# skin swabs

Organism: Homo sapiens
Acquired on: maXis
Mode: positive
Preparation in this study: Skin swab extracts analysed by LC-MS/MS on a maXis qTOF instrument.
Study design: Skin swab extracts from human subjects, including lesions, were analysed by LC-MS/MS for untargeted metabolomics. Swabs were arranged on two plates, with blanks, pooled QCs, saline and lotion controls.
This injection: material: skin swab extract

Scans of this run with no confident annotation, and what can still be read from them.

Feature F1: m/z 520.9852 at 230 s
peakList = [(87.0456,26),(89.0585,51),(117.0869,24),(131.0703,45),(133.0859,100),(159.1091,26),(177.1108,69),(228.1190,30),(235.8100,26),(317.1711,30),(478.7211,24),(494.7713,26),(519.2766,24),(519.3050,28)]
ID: Fragments with one fitting formula: 89.0585 C4H9O2+, 87.0456 C4H7O2+. Possible markers: 89.0585 (polyethylene glycol unit). Formula: undetermined. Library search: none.

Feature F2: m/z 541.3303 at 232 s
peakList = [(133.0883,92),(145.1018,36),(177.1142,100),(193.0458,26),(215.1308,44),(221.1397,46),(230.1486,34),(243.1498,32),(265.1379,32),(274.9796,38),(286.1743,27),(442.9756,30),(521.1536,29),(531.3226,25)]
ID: Formula: undetermined. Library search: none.

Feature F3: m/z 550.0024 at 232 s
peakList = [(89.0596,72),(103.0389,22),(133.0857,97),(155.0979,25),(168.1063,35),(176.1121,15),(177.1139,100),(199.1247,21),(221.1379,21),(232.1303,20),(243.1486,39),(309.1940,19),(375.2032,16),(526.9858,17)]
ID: Fragments with one fitting formula: 89.0596 C4H9O2+. Possible markers: 89.0596 (polyethylene glycol unit). Formula: undetermined. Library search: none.

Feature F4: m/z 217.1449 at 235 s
peakList = [(111.0791,7,"C7H11O+"),(121.1017,4,"C9H13+ (loss of C2H8O4)"),(135.1173,15,"C10H15+ (loss of CH6O4)"),(136.1152,12),(142.0568,2),(145.0989,6),(153.1263,28,"C10H17O+ (loss of CH2O2 + H2O)"),(164.1095,5),(181.1239,6,"C11H17O2+ (loss of 2 H2O)"),(199.1319,39,"C11H19O3+ (loss of H2O)"),(200.1080,5),(201.1607,10),(202.1019,9),(217.1447,100,"C11H21O4+ precursor")]
ID: C11H21O4+; most likely C11H20O4 as [M+H]+. No structure assigned.
Candidates for C11H20O4 [M+H]+, with the chance of each: Undecanedioic acid, O=C(O)CCCCCCCCCC(=O)O, p=43% | 2-propan-2-yloctanedioic acid, CC(C)C(CCCCCC(=O)O)C(=O)O, p=5% | 3,4-dimethylnonanedioic acid, CC(CCCCC(=O)O)C(C)CC(=O)O, p=4% | none of these, p=48%

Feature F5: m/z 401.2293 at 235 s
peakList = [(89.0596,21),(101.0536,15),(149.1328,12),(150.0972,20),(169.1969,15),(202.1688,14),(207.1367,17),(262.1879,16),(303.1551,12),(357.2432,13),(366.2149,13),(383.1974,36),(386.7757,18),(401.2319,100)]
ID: Precursor loses CO2 to 357.2432. Fragments with one fitting formula: 169.1969 C12H25+, 89.0596 C4H9O2+. Possible markers: 89.0596 (polyethylene glycol unit). Formula: undetermined. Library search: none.

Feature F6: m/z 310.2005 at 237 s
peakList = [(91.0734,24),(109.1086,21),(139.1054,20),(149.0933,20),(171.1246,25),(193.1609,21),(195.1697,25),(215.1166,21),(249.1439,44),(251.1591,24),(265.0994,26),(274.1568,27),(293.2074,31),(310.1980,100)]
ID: Best ion formula, uncertain: C17H28NO4+. This scan alone may not settle the call. Much of the strong signal is not assigned to this ion.

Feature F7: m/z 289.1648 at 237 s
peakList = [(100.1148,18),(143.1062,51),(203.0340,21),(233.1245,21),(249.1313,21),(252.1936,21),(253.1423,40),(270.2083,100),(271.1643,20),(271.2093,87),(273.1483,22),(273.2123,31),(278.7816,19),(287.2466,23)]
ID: Precursor loses 2 H2O to 253.1423, C6H10O4 to 143.1062. Formula: undetermined. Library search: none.

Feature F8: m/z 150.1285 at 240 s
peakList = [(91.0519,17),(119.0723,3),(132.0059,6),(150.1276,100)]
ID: Best ion formula, uncertain: C10H16N+.

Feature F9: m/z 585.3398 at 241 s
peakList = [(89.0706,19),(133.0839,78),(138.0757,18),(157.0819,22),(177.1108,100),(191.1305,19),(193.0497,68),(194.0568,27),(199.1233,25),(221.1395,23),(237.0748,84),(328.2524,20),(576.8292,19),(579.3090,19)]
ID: Fragments with one fitting formula: 89.0706 C3H9N2O+. Formula: undetermined. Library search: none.

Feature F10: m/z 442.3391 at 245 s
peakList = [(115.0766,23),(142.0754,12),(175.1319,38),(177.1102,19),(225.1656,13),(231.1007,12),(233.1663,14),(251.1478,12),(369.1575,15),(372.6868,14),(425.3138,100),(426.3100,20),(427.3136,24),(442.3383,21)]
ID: Precursor loses NH3 to 425.3138. Formula: undetermined. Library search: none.

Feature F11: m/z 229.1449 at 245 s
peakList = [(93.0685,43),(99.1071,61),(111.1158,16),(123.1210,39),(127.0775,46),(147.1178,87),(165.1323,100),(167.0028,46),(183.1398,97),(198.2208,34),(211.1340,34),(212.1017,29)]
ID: Precursor loses H2O to 211.1340, CH2O2 to 183.1398. Fragments with one fitting formula: 111.1158 C8H15+. Formula: undetermined. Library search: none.

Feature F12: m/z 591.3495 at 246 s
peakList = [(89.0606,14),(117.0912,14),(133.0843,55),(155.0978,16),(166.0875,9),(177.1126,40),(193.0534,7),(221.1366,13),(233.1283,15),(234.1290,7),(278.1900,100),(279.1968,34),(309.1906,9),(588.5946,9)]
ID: Fragments with one fitting formula: 89.0606 C4H9O2+. Tentative formulas, best first: C28H51N2O11+, score 0.22. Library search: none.

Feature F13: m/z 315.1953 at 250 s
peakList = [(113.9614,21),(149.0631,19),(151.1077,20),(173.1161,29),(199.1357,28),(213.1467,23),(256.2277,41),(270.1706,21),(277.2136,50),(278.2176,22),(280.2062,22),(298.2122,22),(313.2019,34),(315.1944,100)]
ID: Best ion formula, uncertain: C20H27O3+. Much of the strong signal is not assigned to this ion.

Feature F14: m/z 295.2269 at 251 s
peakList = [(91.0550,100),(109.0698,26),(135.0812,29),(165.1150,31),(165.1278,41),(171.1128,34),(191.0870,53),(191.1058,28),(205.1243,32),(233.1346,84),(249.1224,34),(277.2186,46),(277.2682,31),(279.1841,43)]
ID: Best ion formula, uncertain: C18H31O3+. Much of the strong signal is not assigned to this ion.

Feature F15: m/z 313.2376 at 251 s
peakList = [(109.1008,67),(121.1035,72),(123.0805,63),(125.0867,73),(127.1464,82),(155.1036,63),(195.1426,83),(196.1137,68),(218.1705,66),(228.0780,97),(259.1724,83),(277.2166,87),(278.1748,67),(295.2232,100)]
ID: Best ion formula, uncertain: C18H33O4+. Much of the strong signal is not assigned to this ion.

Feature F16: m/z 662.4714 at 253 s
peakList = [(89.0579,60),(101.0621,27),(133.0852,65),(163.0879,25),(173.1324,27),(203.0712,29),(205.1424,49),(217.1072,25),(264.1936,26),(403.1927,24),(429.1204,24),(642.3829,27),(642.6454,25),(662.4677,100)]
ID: Fragments with one fitting formula: 89.0579 C4H9O2+. Possible markers: 89.0579 (polyethylene glycol unit). Formula: undetermined. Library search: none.

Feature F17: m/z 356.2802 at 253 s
peakList = [(123.1168,2,"C9H15+"),(140.1426,2,"C9H18N+"),(172.1691,1,"C10H22NO+"),(356.2795,100,"C20H38NO4+ precursor")]
ID: C20H38NO4+; most likely C20H37NO4 as [M+H]+. No structure assigned.
Candidates for C20H37NO4 [M+H]+, with the chance of each: COC(=O)CCCCCCCCC(=O)OC1CC(C)(C)NC(C)(C)C1 (in silico), p=10% | none of these, p=90%

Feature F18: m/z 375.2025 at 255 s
peakList = [(101.0603,18,"C5H9O2+"),(103.0732,13),(111.0460,21,"C6H7O2+"),(129.0574,36),(147.0659,16,"C6H11O4+"),(211.1328,48,"C12H19O3+"),(229.1437,100,"C12H21O4+"),(230.1432,28),(339.1875,20),(340.1852,18),(357.1901,80,"C18H29O7+ (loss of H2O)"),(358.1962,16),(365.2580,12),(373.2055,18)]
ID: Best ion formula, uncertain: C18H31O8+.
Candidates for C18H30O8 [M+H]+, with the chance of each: C=CC(=O)OCC(O)COCCCCCCOCC(O)COC(=O)C=C, p=20% | 6-[6-(5-carboxypentanoyloxy)hexoxy]-6-oxohexanoic acid, O=C(O)CCCCC(=O)OCCCCCCOC(=O)CCCCC(=O)O, p=10% | CC(CCCOC(=O)CCCCC(=O)O)COC(=O)CCCCC(=O)O, p=4% | none of these, p=66%

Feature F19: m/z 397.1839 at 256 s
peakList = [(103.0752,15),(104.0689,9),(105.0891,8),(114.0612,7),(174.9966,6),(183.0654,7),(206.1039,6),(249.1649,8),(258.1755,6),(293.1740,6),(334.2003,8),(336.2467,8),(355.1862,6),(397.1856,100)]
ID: Fragments with one fitting formula: 104.0689 C4H10NO2+. Formula: undetermined. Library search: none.

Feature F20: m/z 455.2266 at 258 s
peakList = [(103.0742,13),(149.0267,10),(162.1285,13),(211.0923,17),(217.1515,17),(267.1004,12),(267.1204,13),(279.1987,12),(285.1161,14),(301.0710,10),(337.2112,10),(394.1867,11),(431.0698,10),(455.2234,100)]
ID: Best ion formula, uncertain: C21H36NaO9+. Another ion of the same compound would help confirm this.

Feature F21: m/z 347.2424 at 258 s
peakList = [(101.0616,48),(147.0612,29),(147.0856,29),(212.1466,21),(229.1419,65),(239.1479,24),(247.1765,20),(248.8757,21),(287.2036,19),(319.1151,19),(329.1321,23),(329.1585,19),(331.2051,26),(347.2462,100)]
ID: Fragments with one fitting formula: 101.0616 C5H9O2+. Formula: undetermined. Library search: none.

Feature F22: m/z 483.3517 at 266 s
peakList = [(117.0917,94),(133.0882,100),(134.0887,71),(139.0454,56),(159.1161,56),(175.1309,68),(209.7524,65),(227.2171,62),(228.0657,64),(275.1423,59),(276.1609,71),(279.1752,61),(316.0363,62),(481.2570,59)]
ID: Best ion formula, uncertain: C24H51O9+. This scan alone may not settle the call. Much of the strong signal is not assigned to this ion.

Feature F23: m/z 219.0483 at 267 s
peakList = [(77.0405,1),(94.0383,1),(105.0485,2),(106.0761,1),(141.0022,13,"C6H5O2S+ (loss of C6H6)"),(142.0070,1),(150.0111,1),(174.1078,1),(217.1098,1),(219.0475,100,"C12H11O2S+ precursor")]
ID: [M+H]+ of C12H10O2S; best candidate, uncertain: Diphenylsulfone, O=S(=O)(c1ccccc1)c1ccccc1.
Candidates for C12H10O2S [M+H]+, with the chance of each: Diphenylsulfone, O=S(=O)(c1ccccc1)c1ccccc1, p=69% | none of these, p=31%

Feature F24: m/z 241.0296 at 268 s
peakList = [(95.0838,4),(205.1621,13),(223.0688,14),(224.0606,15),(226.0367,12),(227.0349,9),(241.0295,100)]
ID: Best ion formula, uncertain: C12H10NaO2S+. Another ion of the same compound would help confirm this.

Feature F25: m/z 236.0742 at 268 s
peakList = [(100.9862,15),(101.0589,16,"C5H9O2+"),(175.0732,12),(178.1241,9),(194.0812,18),(219.0476,100,"C12H11O2S+ (loss of NH3)"),(219.1316,21),(220.0329,18),(220.0541,42),(236.0722,19,"C12H14NO2S+ precursor")]
ID: Best ion formula, uncertain: C12H14NO2S+.

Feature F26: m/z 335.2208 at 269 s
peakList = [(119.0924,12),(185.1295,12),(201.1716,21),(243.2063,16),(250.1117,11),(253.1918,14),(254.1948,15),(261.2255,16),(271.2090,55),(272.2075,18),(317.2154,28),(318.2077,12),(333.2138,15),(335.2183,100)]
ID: Best ion formula, uncertain: C20H31O4+. Much of the strong signal is not assigned to this ion.

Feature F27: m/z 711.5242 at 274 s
peakList = [(113.0601,28,"C6H9O2+"),(133.0854,100),(136.0726,33),(177.1105,42),(209.0183,32),(273.0233,28),(294.9907,31),(345.2837,31,"C17H37N4O3+"),(347.2347,35),(367.2560,30),(368.2633,32),(516.3326,33,"C25H46N3O8+"),(661.8145,37),(709.3842,38)]
ID: Best ion formula, uncertain: C36H72N4NaO8+. Another ion of the same compound would help confirm this.

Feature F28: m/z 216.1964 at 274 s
peakList = [(95.0854,1,"C7H11+"),(155.1441,4,"C10H19O+ (loss of C2H7NO)"),(198.1850,3,"C12H24NO+ (loss of H2O)"),(199.1695,11,"C12H23O2+ (loss of NH3)"),(200.1711,1),(216.1957,100,"C12H26NO2+ precursor")]
ID: Tentatively NAE 10:0, CCCCCCCCCC(=O)NCCO or a related isomer (C12H25NO2, [M+H]+).
Candidates for C12H25NO2 [M+H]+, with the chance of each: NAE 10:0, CCCCCCCCCC(=O)NCCO, p=45% | 2-aminoethyl decanoate, CCCCCCCCCC(=O)OCCN, p=7% | none of these, p=48%

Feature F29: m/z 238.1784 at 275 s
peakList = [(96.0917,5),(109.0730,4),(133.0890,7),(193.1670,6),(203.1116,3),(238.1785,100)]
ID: Ion formula C12H25NNaO2+; adduct and structure open. Another ion of the same compound would help confirm this.
